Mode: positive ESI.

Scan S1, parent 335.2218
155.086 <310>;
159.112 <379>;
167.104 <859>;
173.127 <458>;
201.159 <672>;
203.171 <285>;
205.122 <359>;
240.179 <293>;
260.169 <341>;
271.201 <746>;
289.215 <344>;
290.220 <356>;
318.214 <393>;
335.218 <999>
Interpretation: Ion formula probably C20H31O4+. Some main peaks are unassigned, so the spectrum may be mixed. tR 336 s.

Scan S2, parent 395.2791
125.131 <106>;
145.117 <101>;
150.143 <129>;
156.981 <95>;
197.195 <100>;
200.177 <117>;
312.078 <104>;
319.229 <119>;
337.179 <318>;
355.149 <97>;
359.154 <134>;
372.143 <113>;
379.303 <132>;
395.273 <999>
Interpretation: Ion formula probably C21H40NaO5+. This ion alone may not settle the call. tR 341 s.

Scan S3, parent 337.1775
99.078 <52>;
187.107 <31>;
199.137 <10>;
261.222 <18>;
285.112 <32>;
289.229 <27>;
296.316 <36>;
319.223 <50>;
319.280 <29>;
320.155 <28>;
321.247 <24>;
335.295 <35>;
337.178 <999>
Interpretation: Ion formula C20H26NaO3+; adduct and structure open. This ion alone may not settle the call. tR 342 s.

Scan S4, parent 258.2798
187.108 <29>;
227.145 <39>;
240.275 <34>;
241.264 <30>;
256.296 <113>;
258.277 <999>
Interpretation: Ion formula probably C16H36NO+. This scan alone may not settle the call. tR 342 s.

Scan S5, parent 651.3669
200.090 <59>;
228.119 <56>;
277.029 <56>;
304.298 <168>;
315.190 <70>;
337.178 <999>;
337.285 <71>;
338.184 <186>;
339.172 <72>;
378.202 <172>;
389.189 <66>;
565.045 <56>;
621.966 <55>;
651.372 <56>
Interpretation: Ion formula C40H52NaO6+; adduct and structure open. This scan alone may not settle the call. tR 342 s.
Assigned peaks: 315.190 = C18H28NaO3+; 651.372 = C40H52NaO6+ precursor

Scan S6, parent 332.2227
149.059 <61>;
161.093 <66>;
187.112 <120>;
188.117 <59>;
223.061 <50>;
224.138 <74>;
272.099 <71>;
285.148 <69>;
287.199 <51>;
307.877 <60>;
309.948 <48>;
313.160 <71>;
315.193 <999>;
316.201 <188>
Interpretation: Ion formula probably C20H30NO3+. tR 342 s.
Assigned peaks: 149.059 = C9H9O2+ (C11H21NO lost); 187.112 = C13H15O+ (C7H15NO2 lost); 287.199 = C19H27O2+ (CH3NO lost); 315.193 = C20H27O3+ (NH3 lost)

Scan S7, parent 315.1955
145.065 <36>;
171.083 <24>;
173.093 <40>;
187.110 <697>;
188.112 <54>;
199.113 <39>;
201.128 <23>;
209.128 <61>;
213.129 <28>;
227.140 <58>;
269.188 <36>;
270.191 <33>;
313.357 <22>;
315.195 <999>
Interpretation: Likely formula C20H26O3 ([M+H]+, ion C20H27O3+). This scan alone may not settle the call. tR 343 s.
Assigned peaks: 145.065 = C10H9O+ (C10H18O2 lost); 187.110 = C13H15O+ (C7H12O2 lost); 199.113 = C14H15O+ (C6H12O2 lost); 269.188 = C19H25O+ (CH2O2 lost); 315.195 = C20H27O3+ precursor
Structure candidates for C20H26O3 [M+H]+, most likely first: 38% CC(C)c1ccc2c(c1)C(=O)CC1C(C)(C(=O)O)CCCC21C; 4% CC(C)c1ccc2c(c1)C(=O)C(O)C1C(C)(C=O)CCCC21C; 58% none of these

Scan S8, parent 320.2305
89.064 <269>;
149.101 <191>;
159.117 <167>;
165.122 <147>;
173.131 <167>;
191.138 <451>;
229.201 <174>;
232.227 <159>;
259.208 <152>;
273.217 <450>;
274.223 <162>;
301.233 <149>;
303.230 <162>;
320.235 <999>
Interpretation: Ion formula probably C20H31O3+. What was isolated is the M+1 isotope of that ion. tR 343 s.

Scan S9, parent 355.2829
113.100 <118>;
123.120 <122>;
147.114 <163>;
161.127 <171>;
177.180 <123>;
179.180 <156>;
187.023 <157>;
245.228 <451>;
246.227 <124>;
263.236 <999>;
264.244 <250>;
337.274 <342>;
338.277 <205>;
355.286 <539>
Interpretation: A weak lead: MG 18:2, C21H38O4, [M+H]+. tR 343 s.
Assigned peaks: 179.180 = C13H23+ (C8H16O4 lost); 245.228 = C18H29+ (C3H10O4 lost); 263.236 = C18H31O+ (C3H8O3 lost); 337.274 = C21H37O3+ (H2O lost); 355.286 = C21H39O4+ precursor

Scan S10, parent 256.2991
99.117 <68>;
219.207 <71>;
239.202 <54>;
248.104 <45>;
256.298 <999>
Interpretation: Ion formula probably C17H38N+. tR 346 s.

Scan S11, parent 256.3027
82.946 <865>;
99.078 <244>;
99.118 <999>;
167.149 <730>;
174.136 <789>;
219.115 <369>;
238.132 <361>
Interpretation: Ion formula probably C17H38N+. This scan alone may not settle the call. tR 347 s.

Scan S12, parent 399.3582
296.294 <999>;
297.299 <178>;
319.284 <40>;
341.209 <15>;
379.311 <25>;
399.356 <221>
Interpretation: [M+H]+ of C23H46N2O3; probably pendecamaine, CCCCCCCCCCCCCCCC(=O)NCCC[N+](C)(C)CC(=O)[O-] or a near isomer. tR 348 s.
Assigned peaks: 296.294 = C19H38NO+ (C4H9NO2 lost); 399.356 = C23H47N2O3+ precursor
Structure candidates for C23H46N2O3 [M+H]+, most likely first: 81% pendecamaine, CCCCCCCCCCCCCCCC(=O)NCCC[N+](C)(C)CC(=O)[O-]; 19% none of these

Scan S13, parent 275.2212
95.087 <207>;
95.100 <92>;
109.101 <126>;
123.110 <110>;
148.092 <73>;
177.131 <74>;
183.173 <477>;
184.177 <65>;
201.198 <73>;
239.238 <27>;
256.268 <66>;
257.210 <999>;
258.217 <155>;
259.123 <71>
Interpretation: Probably MG 12:0, C15H30O4, as [M+H]+. tR 350 s.
Assigned peaks: 95.087 = C7H11+ (C8H20O4 lost); 109.101 = C8H13+ (C7H18O4 lost); 183.173 = C12H23O+ (C3H8O3 lost); 257.210 = C15H29O3+ (H2O lost)

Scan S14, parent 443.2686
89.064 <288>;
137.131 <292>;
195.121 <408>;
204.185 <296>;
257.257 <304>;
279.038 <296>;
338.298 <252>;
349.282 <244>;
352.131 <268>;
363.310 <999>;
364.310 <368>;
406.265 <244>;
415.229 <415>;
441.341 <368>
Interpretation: Ion formula C20H43O8S+; adduct and structure open. This scan alone may not settle the call. tR 352 s.

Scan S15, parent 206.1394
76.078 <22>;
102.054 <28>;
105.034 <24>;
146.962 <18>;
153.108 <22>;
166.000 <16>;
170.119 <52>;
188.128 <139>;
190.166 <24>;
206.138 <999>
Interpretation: [M+H]+ of C9H19NO4, probably Dexpanthenol, CC(C)(CO)C(O)C(=O)NCCCO. Class: Fatty Acyls. This scan alone may not settle the call. tR 352 s.
Assigned peaks: 102.054 = C4H8NO2+ from *C(=O)NCCCO; 105.034 = C7H5O+ (C2H15NO3 lost); 188.128 = C9H18NO3+ (H2O lost); 206.138 = C9H20NO4+ precursor
Structure candidates for C9H19NO4 [M+H]+, most likely first: 84% Dexpanthenol, CC(C)(CO)C(O)C(=O)NCCCO; 16% none of these

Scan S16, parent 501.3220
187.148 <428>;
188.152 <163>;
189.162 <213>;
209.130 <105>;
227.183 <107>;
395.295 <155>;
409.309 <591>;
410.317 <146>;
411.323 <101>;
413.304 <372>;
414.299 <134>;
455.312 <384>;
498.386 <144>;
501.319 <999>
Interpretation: Likely formula C30H44O6 ([M+H]+, ion C30H45O6+). tR 352 s.
Assigned peaks: 187.148 = C14H19+; 189.162 = C14H21+; 209.130 = C16H17+; 395.295 = C27H39O2+ (C3H6O4 lost); 409.309 = C28H41O2+ (C2H4O4 lost); 411.323 = C28H43O2+ (C2H2O4 lost); 413.304 = C27H41O3+ (C3H4O3 lost); 455.312 = C29H43O4+ (CH2O2 lost); 501.319 = C30H45O6+ precursor

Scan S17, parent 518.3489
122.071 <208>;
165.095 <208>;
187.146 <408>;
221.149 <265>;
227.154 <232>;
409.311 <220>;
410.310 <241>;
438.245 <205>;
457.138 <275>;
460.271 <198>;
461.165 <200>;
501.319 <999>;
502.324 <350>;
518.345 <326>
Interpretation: Ion formula probably C30H48NO6+. This ion alone may not settle the call. tR 353 s.

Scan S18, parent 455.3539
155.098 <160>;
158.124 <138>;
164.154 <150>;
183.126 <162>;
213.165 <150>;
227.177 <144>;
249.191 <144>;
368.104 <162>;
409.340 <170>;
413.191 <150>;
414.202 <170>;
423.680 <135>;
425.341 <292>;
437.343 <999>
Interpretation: Ion formula probably C30H47O3+. Some main peaks are unassigned, so the spectrum may be mixed. tR 354 s.

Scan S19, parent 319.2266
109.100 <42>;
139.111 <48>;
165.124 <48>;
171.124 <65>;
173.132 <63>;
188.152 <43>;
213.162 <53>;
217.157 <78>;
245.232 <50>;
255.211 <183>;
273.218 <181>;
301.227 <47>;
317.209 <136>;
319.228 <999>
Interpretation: Ion formula C20H31O3+; adduct and structure open. tR 355 s.

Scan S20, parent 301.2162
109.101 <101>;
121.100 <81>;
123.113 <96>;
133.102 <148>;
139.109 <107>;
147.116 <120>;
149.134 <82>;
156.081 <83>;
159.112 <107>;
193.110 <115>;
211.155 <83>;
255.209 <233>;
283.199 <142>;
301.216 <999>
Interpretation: Ion formula C20H29O2+; adduct and structure open. tR 355 s.

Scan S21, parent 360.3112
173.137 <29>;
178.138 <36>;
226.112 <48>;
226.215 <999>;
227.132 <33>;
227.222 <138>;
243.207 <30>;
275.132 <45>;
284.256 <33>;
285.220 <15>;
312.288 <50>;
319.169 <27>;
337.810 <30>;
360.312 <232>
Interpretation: Ion formula probably C20H42NO4+. tR 355 s.
Assigned peaks: 226.215 = C14H28NO+ (C6H14O3 lost); 312.288 = C19H38NO2+ (CH4O2 lost); 360.312 = C20H42NO4+ precursor

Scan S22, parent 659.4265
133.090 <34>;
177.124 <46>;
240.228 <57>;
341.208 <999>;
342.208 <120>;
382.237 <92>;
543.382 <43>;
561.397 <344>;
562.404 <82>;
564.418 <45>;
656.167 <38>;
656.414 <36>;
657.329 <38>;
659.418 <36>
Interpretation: Ion formula probably C40H60NaO6+. This ion alone may not settle the call. tR 357 s.
Assigned peaks: 177.124 = C10H18NaO+

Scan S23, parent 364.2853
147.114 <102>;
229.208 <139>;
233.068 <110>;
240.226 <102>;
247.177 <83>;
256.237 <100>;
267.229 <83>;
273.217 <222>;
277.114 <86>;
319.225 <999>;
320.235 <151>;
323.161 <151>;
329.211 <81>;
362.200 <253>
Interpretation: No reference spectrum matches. Candidate ion formulas, none certain: C22H38NO3+ (score 0.25, explains 36%). Losses from the precursor: C2H7N to 319.225. tR 357 s.

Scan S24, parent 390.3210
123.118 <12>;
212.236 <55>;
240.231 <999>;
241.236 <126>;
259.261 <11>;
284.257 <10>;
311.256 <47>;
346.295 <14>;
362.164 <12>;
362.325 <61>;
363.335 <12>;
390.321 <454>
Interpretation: Likely formula C21H43NO5 ([M+H]+, ion C21H44NO5+). tR 359 s.
Assigned peaks: 212.236 = C14H30N+ (C7H14O5 lost); 240.231 = C15H30NO+ (C6H14O4 lost); 311.256 = C19H35O3+ (C2H9NO2 lost); 362.325 = C20H44NO4+ (CO lost); 390.321 = C21H44NO5+ precursor
Structure candidates for C21H43NO5 [M+H]+, most likely first: 23% CCCCCCCCCCCCN(C=O)CCOCCOCCOCCO (in silico); 77% none of these

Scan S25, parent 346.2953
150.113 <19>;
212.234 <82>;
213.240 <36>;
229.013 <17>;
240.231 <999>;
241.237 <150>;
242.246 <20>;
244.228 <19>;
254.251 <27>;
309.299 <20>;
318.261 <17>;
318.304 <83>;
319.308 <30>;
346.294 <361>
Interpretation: Likely formula C19H39NO4 ([M+H]+, ion C19H40NO4+). tR 361 s.
Assigned peaks: 240.231 = C15H30NO+ (C4H10O3 lost); 318.304 = C18H40NO3+ (CO lost); 346.294 = C19H40NO4+ precursor
Structure candidates for C19H39NO4 [M+H]+, most likely first: 15% CCCCCCCCCCCCN(C=O)CCOCCOCCO (in silico); 85% none of these

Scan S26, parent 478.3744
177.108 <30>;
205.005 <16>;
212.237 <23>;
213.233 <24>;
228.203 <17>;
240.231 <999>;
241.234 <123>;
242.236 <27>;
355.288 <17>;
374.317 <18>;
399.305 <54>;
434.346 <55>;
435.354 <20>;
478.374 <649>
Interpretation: Ion formula probably C25H52NO7+. tR 362 s.
Assigned peaks: 240.231 = C15H30NO+; 399.305 = C23H43O5+ (C2H9NO2 lost); 434.346 = C23H48NO6+ (C2H4O lost); 478.374 = C25H52NO7+ precursor
Structure candidates for C25H51NO7 [M+H]+, most likely first: 20% CCCCCCCCCCCCN(C=O)CCOCCOCCOCCOCCOCCO (in silico); 80% none of these

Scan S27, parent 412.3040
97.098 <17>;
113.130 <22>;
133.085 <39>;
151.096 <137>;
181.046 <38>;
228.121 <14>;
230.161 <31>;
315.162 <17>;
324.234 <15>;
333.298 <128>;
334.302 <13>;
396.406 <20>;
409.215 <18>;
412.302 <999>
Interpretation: Likely formula C21H43NO5 ([M+Na]+, ion C21H43NNaO5+). This ion alone may not settle the call. tR 363 s.
Assigned peaks: 113.130 = C8H17+; 151.096 = C6H15O4+; 228.121 = C9H19NNaO4+ (C12H24O lost); 333.298 = C19H41O4+ (C2H2NNaO lost); 412.302 = C21H43NNaO5+ precursor

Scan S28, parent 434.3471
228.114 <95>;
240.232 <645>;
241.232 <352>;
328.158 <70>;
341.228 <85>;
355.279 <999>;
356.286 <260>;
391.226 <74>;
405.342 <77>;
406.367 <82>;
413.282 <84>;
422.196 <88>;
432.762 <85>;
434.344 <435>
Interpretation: Ion formula probably C23H48NO6+. This scan alone may not settle the call. Some main peaks are unassigned, so the spectrum may be mixed. tR 363 s.

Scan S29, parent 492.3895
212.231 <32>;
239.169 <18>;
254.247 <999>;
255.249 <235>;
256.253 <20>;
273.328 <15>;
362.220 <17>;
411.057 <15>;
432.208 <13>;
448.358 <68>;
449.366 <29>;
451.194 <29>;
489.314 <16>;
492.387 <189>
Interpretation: Ion formula probably C26H54NO7+. tR 364 s.
Assigned peaks: 254.247 = C16H32NO+; 448.358 = C24H50NO6+ (C2H4O lost); 492.387 = C26H54NO7+ precursor

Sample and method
Sample origin: Homo sapiens
Instrument: maXis
Preparation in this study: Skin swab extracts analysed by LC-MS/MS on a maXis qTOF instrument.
Material: skin swab extract
Dataset: skin swabs
Accession: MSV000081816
